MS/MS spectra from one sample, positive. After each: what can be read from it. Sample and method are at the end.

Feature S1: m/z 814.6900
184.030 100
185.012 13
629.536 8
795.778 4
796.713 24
Ion formula probably C51H92NO6+. Observed at 53.8 min.

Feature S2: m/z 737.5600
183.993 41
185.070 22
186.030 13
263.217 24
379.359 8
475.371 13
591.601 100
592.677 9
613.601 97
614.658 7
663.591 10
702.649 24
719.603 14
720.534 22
Ion formula probably C42H78N2O6P+. This scan alone may not settle the call. Observed at 54.3 min.

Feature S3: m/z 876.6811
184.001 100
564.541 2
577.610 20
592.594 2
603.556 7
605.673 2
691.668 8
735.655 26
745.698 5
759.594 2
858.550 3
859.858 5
Ion formula probably C52H95NO7P+. Observed at 54.4 min.

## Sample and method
Organism: Homo sapiens
Acquired on: LTQ Orbitrap Velos
Preparation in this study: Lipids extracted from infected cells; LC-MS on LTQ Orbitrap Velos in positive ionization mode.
Treatment: icSARS-CoV delta ORF6 mutant infection
Time: 36 h post-infection
Method: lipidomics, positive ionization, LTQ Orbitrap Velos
Material: cells
Strain: 2B4
Dose: MOI 5
Project: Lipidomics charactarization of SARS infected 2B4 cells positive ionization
